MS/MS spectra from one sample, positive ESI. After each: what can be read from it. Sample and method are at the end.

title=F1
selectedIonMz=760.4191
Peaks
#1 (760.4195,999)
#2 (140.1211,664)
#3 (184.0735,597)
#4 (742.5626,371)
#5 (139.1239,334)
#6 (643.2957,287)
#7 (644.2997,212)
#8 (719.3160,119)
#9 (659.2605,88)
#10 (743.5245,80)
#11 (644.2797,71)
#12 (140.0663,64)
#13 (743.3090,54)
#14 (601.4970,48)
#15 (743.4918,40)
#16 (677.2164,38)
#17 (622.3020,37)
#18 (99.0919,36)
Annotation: Small ions: 139.1239 C8H15N2+, 99.0919 C5H11N2+. No confident formula. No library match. tR 4.7 min.

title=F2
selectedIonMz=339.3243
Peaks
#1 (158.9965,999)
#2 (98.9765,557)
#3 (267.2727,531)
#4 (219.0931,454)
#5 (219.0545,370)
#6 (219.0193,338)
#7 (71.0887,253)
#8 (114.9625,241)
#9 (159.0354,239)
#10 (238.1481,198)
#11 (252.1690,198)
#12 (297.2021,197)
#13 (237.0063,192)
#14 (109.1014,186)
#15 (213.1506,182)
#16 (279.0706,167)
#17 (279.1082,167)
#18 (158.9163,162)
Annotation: Small ions: 109.1014 C8H13+. No confident formula. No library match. tR 4.9 min.

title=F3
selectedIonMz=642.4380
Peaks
#1 (625.4086,999) = C38H57O7+
#2 (642.4351,493) = C38H60NO7+ precursor
#3 (105.0702,131) = C8H9+
#4 (505.3500,75)
#5 (385.2950,66) = C22H41O5+
#6 (519.3337,25)
#7 (625.3232,20)
#8 (129.0529,16)
#9 (607.4091,10)
Annotation: Best ion formula, uncertain: C38H60NO7+. Confidence 0.51. tR 4.9 min.
Ranked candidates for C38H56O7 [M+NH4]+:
  0.10 CCCCCCCCCCCCCCCC(=O)OCC(O)C1OC(c2ccc(C)cc2)OC2COC(c3ccc(C)cc3)OC21 (in silico)
  0.90 none of these

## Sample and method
Sample metadata: method: positive mode; run type: pooled QC
Study: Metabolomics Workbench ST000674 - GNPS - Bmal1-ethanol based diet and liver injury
